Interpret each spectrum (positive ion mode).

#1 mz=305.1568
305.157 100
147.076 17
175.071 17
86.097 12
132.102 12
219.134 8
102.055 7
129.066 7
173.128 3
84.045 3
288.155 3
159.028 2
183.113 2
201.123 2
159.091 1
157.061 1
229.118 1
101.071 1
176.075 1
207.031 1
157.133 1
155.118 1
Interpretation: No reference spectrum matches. Tentative formulas, best first: C10H21N6O5+ 0.19. Small ions: 157.061 C6H9N2O3+, 147.076 C5H11N2O3+, 132.102 C6H14NO2+, 129.066 C5H9N2O2+, 102.055 C4H8NO2+, 101.071 C4H9N2O+, 86.097 C5H12N+, 84.045 C4H6NO+. Retention time: 34 s.

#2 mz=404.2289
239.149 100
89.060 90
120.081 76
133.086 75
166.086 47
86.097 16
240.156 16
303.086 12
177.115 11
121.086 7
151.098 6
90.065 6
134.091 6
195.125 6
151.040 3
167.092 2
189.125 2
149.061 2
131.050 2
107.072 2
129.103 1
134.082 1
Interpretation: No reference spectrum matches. Tentative formulas, best first: C19H34NO8+ 0.26. Small ions: 120.081 C8H10N+, 89.060 C4H9O2+, 86.097 C5H12N+. Retention time: 35 s.

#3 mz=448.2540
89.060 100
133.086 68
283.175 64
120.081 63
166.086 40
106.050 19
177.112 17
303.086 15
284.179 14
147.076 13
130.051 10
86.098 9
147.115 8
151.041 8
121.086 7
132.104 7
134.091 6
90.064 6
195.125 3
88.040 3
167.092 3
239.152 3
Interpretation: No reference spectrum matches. No confident formula. Small ions: 147.076 C5H11N2O3+, 120.081 C8H10N+, 106.050 C3H8NO3+, 89.060 C4H9O2+. Retention time: 36 s.

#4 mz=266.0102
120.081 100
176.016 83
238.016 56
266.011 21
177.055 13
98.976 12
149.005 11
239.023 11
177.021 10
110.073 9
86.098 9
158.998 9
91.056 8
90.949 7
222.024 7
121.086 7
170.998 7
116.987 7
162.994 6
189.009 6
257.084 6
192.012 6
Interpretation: Reads as iron adduct ion (FeC10H12NO4+). A better scan would help confirm this. Retention time: 37 s.

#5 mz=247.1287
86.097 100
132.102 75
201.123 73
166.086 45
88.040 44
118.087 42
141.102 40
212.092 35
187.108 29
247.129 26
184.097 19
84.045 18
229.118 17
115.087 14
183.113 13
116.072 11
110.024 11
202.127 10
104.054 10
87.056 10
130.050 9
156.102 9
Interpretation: Likely formula C10H18N2O5 ([M+H]+, ion C10H19N2O5+). Retention time: 37 s.
Possible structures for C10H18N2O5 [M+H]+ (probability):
  aspartylleucine, CC(C)CC(NC(=O)C(N)CC(=O)O)C(=O)O (30%)
  Asp-Ile, CCC(C)C(NC(=O)C(N)CC(=O)O)C(=O)O (23%)
  something else (47%)
Annotated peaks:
  84.045 C4H6NO+
  86.097 C5H12N+
  87.056 C3H7N2O+
  88.040 C3H6NO2+
  110.024 C5H4NO2+
  115.087 C5H11N2O+
  118.087 C5H12NO2+
  130.050 C5H8NO3+
  132.102 C6H14NO2+
  141.102 C7H13N2O+
  156.102 C8H14NO2+ loss of C2H5NO3
  166.086 C9H12NO2+ loss of CH7NO3
  183.113 C9H15N2O2+ loss of CH2O2 + H2O
  184.097 C9H14NO3+ loss of CH5NO2
  187.108 C8H15N2O3+ loss of C2H4O2
  201.123 C9H17N2O3+ loss of CH2O2
  212.092 C10H14NO4+ loss of H2O + NH3
  229.118 C10H17N2O4+ loss of H2O
  247.129 precursor

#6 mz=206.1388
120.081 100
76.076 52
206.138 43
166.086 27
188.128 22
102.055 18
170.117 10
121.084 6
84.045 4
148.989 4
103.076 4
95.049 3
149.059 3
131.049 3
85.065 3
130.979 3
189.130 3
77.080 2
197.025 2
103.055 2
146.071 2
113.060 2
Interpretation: Likely Dexpanthenol, CC(C)(CO)C(O)C(=O)NCCCO (C9H19NO4, [M+H]+). Retention time: 37 s.
Possible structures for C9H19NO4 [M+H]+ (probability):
  Dexpanthenol, CC(C)(CO)C(O)C(=O)NCCCO (74%)
  something else (26%)
Annotated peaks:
  76.076 C3H10NO+
  102.055 C4H8NO2+ (*C(=O)NCCCO)
  120.081 C8H10N+ loss of CH10O4
  170.117 C9H16NO2+ loss of 2 H2O
  188.128 C9H18NO3+ loss of H2O
  206.138 precursor

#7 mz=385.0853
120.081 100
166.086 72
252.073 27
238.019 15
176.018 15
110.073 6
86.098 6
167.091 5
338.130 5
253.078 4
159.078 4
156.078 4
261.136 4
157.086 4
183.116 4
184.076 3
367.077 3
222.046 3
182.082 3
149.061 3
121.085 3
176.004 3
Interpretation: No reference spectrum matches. Tentative formulas, best first: C13H18N2NaO10+ 0.20. Small ions: 120.081 C8H10N+. Retention time: 38 s.

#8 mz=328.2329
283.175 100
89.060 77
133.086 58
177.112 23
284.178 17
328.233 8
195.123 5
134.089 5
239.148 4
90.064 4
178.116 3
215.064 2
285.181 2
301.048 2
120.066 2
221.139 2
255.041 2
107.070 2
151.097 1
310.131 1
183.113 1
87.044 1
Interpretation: Tentatively CCOCCOCCOCCOCCOCCOCCO (C14H30O7, [M+NH4]+). Retention time: 44 s.
Possible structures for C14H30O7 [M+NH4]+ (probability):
  CCOCCOCCOCCOCCOCCOCCO (62%)
  something else (38%)
Annotated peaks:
  89.060 C4H9O2+
  177.112 C8H17O4+
  195.123 C8H19O5+
  239.148 C10H23O6+ loss of C4H11NO
  283.175 C12H27O7+ loss of C2H7N
  328.233 precursor

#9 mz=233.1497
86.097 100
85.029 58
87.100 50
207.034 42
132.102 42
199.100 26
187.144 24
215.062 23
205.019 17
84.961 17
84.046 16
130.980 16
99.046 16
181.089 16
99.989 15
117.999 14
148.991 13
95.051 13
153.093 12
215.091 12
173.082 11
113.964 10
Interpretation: The ion is C10H21N2O4+. Retention time: 47 s.

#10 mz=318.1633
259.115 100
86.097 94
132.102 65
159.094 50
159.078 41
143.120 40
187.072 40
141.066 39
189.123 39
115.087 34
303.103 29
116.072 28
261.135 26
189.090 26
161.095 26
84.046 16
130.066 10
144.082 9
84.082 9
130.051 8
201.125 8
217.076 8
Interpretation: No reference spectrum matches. No confident formula. Small ions: 132.102 C6H14NO2+, 115.087 C5H11N2O+, 86.097 C5H12N+. Retention time: 53 s.

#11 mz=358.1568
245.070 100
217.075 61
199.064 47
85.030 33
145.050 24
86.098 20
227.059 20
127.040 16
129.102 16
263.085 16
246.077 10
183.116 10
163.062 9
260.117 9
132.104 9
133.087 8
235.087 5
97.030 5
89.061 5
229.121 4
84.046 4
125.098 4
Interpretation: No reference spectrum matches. No confident formula. Small ions: 129.102 C6H13N2O+, 127.040 C6H7O3+. Retention time: 61 s.

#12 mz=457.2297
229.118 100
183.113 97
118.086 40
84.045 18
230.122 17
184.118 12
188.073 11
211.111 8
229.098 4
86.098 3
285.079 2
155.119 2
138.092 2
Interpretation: Ion formula probably C20H33N4O8+. Likely class: Carboxylic acids and derivatives. Retention time: 63 s.
Annotated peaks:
  84.045 C4H6NO+
  118.086 C5H12NO2+
  183.113 C9H15N2O2+
  229.118 C10H17N2O4+

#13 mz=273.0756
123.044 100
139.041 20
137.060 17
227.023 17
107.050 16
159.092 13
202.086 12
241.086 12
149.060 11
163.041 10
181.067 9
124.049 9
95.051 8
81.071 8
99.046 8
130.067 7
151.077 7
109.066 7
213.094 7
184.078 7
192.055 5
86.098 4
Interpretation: The ion is C15H13O5+. A better scan would help confirm this. Retention time: 98 s.
Possible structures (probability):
  3-Hydroxyphloretin, O=C(CCc1ccc(O)c(O)c1)c1c(O)cc(O)cc1O as [M+H-H2O]+ (7%)
  Oc1ccc2c(c1)OCC1c3c(O)cc(O)cc3OC21 as [M+H]+ (in silico) (4%)
  3,4,9-Trihydroxypterocarpan, Oc1ccc2c(c1)OC1c3ccc(O)c(O)c3OCC21 as [M+H]+ (3%)
  something else (86%)
Annotated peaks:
  107.050 C7H7O+
  123.044 C7H7O2+
  137.060 C8H9O2+
  149.060 C9H9O2+

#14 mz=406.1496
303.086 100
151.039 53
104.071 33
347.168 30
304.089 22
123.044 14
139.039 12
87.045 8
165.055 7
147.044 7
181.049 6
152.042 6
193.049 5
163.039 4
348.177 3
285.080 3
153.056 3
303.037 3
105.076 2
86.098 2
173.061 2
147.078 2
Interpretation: Likely formula C20H23NO8 ([M+H]+, ion C20H24NO8+). Retention time: 101 s.
Possible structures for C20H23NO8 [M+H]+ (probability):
  O=C(O)CCCNCc1c(O)cc(O)c2c1OC(c1ccc(O)c(O)c1)C(O)C2 (in silico) (14%)
  something else (86%)
Annotated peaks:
  87.045 C4H7O2+
  104.071 C4H10NO2+
  123.044 C7H7O2+
  139.039 C7H7O3+
  147.044 C9H7O2+
  151.039 C8H7O3+
  163.039 C9H7O3+
  165.055 C9H9O3+
  181.049 C9H9O4+
  193.049 C10H9O4+
  303.086 C16H15O6+

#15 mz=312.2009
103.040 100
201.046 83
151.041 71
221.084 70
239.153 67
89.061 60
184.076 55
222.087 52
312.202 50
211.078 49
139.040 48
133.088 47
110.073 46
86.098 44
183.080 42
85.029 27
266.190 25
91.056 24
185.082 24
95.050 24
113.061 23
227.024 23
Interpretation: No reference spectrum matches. No confident formula. Small ions: 103.040 C4H7O3+. Retention time: 107 s.

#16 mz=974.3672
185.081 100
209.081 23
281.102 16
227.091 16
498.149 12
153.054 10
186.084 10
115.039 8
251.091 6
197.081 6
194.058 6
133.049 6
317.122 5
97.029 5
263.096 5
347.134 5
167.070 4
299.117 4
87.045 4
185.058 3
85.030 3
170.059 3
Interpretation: Ion formula probably C40H64NO26+. Retention time: 113 s.
Annotated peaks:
  97.029 C5H5O2+
  115.039 C5H7O3+
  133.049 C5H9O4+
  153.054 C8H9O3+
  167.070 C9H11O3+
  185.081 C9H13O4+
  197.081 C10H13O4+
  209.081 C11H13O4+
  227.091 C11H15O5+
  251.091 C13H15O5+
  281.102 C14H17O6+
  317.122 C14H21O8+
  347.134 C15H23O9+
  498.149 C36H20NO2+

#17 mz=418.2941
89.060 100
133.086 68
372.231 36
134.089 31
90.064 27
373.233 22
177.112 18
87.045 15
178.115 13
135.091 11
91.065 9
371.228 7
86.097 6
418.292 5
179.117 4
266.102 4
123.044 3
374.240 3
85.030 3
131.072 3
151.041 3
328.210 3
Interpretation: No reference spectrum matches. No confident formula. Small ions: 89.060 C4H9O2+, 87.045 C4H7O2+, 86.097 C5H12N+. Retention time: 123 s.

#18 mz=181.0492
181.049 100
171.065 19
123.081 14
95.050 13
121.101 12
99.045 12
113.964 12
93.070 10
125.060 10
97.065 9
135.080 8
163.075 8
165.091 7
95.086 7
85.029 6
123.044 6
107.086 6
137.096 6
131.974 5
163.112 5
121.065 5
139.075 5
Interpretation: The ion is C9H9O4+. Retention time: 130 s.

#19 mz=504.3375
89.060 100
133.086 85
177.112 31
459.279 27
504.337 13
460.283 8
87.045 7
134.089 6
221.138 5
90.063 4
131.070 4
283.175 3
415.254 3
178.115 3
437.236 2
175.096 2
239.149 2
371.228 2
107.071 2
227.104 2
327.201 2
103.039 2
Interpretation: Tentatively CCOCCOCCOCCOCCOCCOCCOCCOCCOCCOCCO (C22H46O11, [M+NH4]+). Retention time: 131 s.
Possible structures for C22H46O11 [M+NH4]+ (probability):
  CCOCCOCCOCCOCCOCCOCCOCCOCCOCCOCCO (64%)
  OCCOCCOCCOCCOCCCCOCCOCCOCCOCCOCCO (3%)
  something else (33%)
Annotated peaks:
  87.045 C4H7O2+
  89.060 C4H9O2+
  177.112 C8H17O4+
  221.138 C10H21O5+
  459.279 C20H43O11+ loss of C2H7N
  504.337 precursor

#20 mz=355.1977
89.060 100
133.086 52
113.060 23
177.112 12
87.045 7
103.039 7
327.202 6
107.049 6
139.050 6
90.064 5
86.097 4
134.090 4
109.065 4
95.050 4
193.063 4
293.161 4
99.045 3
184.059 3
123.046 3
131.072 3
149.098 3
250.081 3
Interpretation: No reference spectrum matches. Tentative formulas, best first: C16H27N4O5+ 0.24; C15H31O9+ 0.13. Small ions: 139.050 C6H7N2O2+, 113.060 C6H9O2+, 107.049 C7H7O+, 103.039 C4H7O3+, 89.060 C4H9O2+, 87.045 C4H7O2+. Retention time: 133 s.

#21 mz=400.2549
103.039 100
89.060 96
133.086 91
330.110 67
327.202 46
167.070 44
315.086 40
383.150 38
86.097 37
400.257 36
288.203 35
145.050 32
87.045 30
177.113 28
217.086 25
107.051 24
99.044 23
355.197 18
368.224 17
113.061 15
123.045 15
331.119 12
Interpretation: Ion formula probably C17H38NO9+. A better scan would help confirm this. Retention time: 133 s.
Annotated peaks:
  87.045 C4H7O2+
  89.060 C4H9O2+
  99.044 C5H7O2+
  103.039 C4H7O3+
  145.050 C6H9O4+
  167.070 C9H11O3+
  177.113 C8H17O4+
  217.086 C13H13O3+
  327.202 C14H31O8+ loss of C3H7NO
  355.197 C15H31O9+ loss of C2H7N
  400.257 precursor

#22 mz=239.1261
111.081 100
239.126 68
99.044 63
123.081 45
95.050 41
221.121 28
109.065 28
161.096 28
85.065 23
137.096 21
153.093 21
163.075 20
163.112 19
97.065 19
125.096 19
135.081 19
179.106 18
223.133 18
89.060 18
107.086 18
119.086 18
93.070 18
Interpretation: Ion formula probably C11H20NaO4+. The call may need more than this one scan. Retention time: 135 s.
Annotated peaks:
  85.065 C5H9O+
  89.060 C4H9O2+
  93.070 C7H9+
  95.050 C6H7O+
  97.065 C6H9O+
  99.044 C5H7O2+
  107.086 C8H11+
  109.065 C7H9O+
  111.081 C7H11O+
  119.086 C9H11+
  123.081 C8H11O+
  125.096 C8H13O+
  135.081 C9H11O+
  137.096 C9H13O+
  161.096 C11H13O+ loss of H7NaO3
  163.112 C11H15O+ loss of H5NaO3
  179.106 C11H15O2+ loss of H5NaO2
  239.126 precursor

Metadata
Sample origin: Homo sapiens
MS platform: Q Exactive
Preparation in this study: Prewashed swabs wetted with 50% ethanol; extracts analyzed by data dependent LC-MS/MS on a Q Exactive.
Material: skin and surface swab
Extract: 50% ethanol swab
Study: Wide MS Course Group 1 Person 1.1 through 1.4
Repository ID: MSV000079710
